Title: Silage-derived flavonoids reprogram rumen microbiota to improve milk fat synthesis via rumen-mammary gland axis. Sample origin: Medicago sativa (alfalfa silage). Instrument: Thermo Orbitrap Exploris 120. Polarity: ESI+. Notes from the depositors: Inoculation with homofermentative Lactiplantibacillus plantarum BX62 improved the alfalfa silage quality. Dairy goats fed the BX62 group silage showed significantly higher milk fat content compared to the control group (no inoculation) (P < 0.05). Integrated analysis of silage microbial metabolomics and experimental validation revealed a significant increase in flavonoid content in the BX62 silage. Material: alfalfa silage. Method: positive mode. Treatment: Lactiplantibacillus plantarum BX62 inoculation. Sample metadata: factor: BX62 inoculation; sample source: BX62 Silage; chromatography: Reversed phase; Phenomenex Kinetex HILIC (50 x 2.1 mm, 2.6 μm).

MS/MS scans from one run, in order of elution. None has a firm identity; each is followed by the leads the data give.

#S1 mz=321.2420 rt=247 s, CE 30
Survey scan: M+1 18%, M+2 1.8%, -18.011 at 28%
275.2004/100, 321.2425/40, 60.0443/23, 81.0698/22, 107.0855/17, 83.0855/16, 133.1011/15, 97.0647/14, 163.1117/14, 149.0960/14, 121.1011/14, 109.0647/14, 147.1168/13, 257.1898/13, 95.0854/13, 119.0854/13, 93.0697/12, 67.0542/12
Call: Fragments: 275.2004 C18H27O2+, 107.0855 C8H11+, 81.0698 C6H9+. Tentatively the lipid FA 18:4;O ethyl ester (C20H32O3, [M+H]+). Confidence 0.67.

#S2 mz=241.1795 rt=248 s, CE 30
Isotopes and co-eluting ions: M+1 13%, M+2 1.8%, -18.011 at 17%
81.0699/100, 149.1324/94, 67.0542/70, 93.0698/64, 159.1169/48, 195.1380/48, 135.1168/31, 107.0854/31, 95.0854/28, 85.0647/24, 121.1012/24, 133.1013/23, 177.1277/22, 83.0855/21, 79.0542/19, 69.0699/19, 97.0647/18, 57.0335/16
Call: Tentatively the lipid FA 12:2;O ethyl ester (C14H24O3, [M+H]+). Confidence 0.57.

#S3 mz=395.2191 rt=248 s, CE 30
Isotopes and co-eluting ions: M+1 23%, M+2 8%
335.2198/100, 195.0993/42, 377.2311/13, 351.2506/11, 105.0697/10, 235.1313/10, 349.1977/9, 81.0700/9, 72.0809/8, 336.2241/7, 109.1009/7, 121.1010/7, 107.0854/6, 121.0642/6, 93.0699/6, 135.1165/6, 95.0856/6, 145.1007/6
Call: Ion formula C20H36KO5+; adduct and structure open. Another ion of the same compound would help confirm this.

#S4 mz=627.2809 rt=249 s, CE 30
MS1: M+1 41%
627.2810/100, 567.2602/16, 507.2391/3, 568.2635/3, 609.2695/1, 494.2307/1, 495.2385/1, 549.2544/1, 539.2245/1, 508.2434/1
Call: Assigned ions: 609.2695 C35H37N4O6+, 567.2602 C33H35N4O5+. Ion C35H39N4O7+, likely [M+H]+ of C35H38N4O7; structure open. Class: Tetrapyrroles and derivatives. Confidence 0.82.
Possible structures for C35H38N4O7 [M+H]+ (probability): CCC1c2cc3[nH]c4c(c3C)C(=O)C(O)(C(=O)OC)c4c3nc(cc4[nH]c(cc(n2)C1C)c(C(C)=O)c4C)C(C)C3CCC(=O)O (0.42); none of these (0.58)

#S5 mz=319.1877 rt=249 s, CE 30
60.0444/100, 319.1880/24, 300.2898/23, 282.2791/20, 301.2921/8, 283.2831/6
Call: Ion formula C17H28NaO4+; adduct and structure open. Another ion of the same compound would help confirm this. Some main peaks are unassigned, so the spectrum may be mixed. The spectrum may be mixed.

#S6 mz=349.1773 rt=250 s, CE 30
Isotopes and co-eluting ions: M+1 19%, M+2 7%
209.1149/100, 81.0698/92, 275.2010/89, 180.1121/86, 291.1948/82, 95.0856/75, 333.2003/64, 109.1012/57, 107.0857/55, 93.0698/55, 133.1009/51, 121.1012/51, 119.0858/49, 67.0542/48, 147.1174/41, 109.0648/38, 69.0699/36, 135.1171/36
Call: Peaks explained: 291.1948 C18H27O3+, 275.2010 C18H27O2+, 95.0856 C7H11+, 81.0698 C6H9+. Best ion formula, uncertain: C18H30KO4+. Confidence 0.70.

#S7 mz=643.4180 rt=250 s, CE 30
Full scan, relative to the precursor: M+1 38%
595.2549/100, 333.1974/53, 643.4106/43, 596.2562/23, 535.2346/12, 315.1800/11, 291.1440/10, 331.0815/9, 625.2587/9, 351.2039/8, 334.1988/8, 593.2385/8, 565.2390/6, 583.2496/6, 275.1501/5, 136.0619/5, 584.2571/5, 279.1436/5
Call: Best ion formula, uncertain: C36H60NaO8+. Another ion of the same compound would help confirm this. Some main peaks are unassigned, so the spectrum may be mixed.

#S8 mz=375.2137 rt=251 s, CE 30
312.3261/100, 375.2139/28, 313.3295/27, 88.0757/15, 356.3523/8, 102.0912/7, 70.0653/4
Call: Best ion formula, uncertain: C20H32NaO5+. A better scan would help confirm this. The spectrum may be mixed.

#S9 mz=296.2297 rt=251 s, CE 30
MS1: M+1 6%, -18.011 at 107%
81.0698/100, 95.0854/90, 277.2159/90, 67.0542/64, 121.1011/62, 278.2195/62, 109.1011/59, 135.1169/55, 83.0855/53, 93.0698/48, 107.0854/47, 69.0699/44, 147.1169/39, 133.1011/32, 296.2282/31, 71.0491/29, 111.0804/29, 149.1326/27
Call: Ion formula C18H31O3+; adduct and structure open. What was isolated is the M+1 isotope of that ion. Confidence 0.98.

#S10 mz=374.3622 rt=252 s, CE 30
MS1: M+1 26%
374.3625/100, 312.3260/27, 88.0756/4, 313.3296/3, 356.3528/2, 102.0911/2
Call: Tentatively 2-[hexadecyl-[2-(2-hydroxyethoxy)ethyl]amino]ethanol, CCCCCCCCCCCCCCCCN(CCO)CCOCCO or a related isomer (C22H47NO3, [M+H]+). Confidence 0.61.
Possible structures for C22H47NO3 [M+H]+ (probability): 2-[hexadecyl-[2-(2-hydroxyethoxy)ethyl]amino]ethanol, CCCCCCCCCCCCCCCCN(CCO)CCOCCO (0.61); none of these (0.39)

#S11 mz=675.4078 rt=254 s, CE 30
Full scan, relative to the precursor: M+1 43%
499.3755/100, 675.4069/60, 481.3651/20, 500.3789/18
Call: Fragment formulas: 499.3755 C30H52NaO4+, 481.3651 C30H50NaO3+. Ion C36H60NaO10+, likely [M+Na]+ of C36H60O10; structure open. Confidence 0.87.

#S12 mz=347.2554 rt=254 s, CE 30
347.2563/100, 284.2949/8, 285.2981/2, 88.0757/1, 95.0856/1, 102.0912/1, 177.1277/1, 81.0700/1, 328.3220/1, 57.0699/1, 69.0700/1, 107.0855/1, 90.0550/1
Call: Ion formula C20H36NaO3+; adduct and structure open. Another ion of the same compound would help confirm this. The spectrum may be mixed.

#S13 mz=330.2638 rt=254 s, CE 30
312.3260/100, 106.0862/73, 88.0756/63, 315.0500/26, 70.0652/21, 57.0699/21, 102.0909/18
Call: Best ion formula, uncertain: C18H36NO4+. A better scan would help confirm this. Confidence 0.69. The spectrum may be mixed.

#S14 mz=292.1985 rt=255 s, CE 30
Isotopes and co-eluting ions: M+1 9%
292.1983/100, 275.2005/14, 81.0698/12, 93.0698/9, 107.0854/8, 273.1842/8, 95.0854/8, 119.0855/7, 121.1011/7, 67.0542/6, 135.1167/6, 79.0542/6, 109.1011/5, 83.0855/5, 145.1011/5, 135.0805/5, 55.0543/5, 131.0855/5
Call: Ion formula C18H27O3+; adduct and structure open. What was isolated is the M+1 isotope of that ion. Confidence 0.96.

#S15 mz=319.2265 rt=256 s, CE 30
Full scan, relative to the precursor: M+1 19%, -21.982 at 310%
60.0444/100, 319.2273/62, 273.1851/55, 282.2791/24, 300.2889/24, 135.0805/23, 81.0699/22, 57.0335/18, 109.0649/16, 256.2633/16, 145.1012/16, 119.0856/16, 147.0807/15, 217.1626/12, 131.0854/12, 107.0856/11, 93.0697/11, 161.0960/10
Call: Assigned ions: 273.1851 C18H25O2+, 135.0805 C9H11O+, 81.0699 C6H9+. Best ion formula, uncertain: C20H31O3+. Confidence 0.53.

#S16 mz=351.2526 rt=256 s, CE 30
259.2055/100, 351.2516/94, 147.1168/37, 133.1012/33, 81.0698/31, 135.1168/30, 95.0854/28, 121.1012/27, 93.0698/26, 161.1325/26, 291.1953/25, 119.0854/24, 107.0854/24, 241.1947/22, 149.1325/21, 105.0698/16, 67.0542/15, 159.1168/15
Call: Tentatively the lipid MG 18:4 (C21H34O4, [M+H]+). Confidence 0.70. The spectrum may be mixed.

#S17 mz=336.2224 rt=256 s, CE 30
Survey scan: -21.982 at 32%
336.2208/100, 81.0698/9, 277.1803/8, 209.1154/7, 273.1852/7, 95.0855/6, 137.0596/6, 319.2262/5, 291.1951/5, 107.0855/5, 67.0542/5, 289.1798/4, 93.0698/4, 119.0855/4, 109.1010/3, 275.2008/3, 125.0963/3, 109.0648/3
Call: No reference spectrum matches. No confident formula. Small ions: 107.0855 C8H11+, 95.0855 C7H11+, 93.0698 C7H9+, 81.0698 C6H9+, 67.0542 C5H7+.

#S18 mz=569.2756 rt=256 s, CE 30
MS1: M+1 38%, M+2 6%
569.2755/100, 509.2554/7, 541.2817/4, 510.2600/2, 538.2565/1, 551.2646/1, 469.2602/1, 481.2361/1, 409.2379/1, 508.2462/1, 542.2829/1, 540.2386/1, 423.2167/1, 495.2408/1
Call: Fragment formulas: 551.2646 C33H35N4O4+, 541.2817 C32H37N4O4+, 509.2554 C31H33N4O3+. Ion C33H37N4O5+, likely [M+H]+ of C33H36N4O5; structure open. Class: Tetrapyrroles and derivatives. Confidence 0.82.
Possible structures for C33H36N4O5 [M+H]+ (probability): C=CC1C2=Cc3[nH]c(c(CCC(=O)O)c3C)C=c3[nH]c(c(C)c3CCC(=O)O)=Cc3[nH]c(c(=CO)c3C)=CC(=C1C)N2 (0.36); C=Cc1c2[nH]c(c1C)C=c1[nH]c(c(CCC(=O)O)c1C)=Cc1[nH]c(c(C)c1CCC(=O)O)C=c1[nH]c(c(C)c1CO)=C2 (0.09); none of these (0.55)

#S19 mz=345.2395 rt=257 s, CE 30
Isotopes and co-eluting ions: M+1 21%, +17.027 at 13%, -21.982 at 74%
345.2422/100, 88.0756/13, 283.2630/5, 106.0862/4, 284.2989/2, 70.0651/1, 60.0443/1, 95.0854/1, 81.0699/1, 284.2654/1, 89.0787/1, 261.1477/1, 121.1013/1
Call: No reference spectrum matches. No confident formula. Small ions: 106.0862 C4H12NO2+, 95.0854 C7H11+, 88.0756 C4H10NO+, 70.0651 C4H8N+, 60.0443 C2H6NO+.

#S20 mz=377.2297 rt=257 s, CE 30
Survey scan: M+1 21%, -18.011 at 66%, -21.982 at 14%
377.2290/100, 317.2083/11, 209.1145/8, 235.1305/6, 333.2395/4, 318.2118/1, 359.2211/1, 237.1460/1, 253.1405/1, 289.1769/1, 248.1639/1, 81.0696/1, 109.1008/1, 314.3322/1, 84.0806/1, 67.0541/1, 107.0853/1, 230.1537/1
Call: Best ion formula, uncertain: C20H34NaO5+. Confidence 0.62.

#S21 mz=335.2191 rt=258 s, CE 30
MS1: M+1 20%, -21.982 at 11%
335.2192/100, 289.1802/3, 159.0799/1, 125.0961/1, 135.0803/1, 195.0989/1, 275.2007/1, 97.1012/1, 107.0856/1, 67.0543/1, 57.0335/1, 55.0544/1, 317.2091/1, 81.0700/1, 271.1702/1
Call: Ion C18H32NaO4+, likely [M+Na]+ of C18H32O4; structure open. Another ion of the same compound would help confirm this. Confidence 0.70.

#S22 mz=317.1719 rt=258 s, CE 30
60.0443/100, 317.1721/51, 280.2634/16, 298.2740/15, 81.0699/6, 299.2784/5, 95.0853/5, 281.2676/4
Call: Ion formula C17H26NaO4+; adduct and structure open. Another ion of the same compound would help confirm this. The spectrum may be mixed.

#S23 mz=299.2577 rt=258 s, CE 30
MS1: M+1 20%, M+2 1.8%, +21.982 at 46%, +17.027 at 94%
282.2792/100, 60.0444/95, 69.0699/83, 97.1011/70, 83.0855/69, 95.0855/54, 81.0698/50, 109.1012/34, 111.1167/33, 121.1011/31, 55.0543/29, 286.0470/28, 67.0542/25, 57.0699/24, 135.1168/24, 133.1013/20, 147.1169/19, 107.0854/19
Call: Assigned ions: 97.1011 C7H13+, 83.0855 C6H11+, 69.0699 C5H9+. Ion formula C18H35O3+; adduct and structure open. Confidence 0.99.

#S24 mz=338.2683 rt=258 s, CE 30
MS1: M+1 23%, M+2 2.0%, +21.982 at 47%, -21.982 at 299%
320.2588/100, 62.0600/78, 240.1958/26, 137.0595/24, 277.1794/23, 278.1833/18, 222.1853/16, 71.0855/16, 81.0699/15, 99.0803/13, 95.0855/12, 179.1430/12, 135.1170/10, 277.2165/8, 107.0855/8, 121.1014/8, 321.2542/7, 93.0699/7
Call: Fragments: 320.2588 C20H34NO2+, 62.0600 C2H8NO+. Likely the lipid NAE 18:3;O (C20H35NO3, [M+H]+). Confidence 0.79.

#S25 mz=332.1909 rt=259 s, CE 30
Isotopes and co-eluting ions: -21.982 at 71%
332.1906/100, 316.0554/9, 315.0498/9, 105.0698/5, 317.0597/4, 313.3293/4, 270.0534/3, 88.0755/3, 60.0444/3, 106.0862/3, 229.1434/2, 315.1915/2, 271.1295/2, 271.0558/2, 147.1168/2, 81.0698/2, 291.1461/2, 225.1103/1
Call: Best ion formula, uncertain: C18H28NaO4+. What was isolated is the M+1 isotope of that ion.
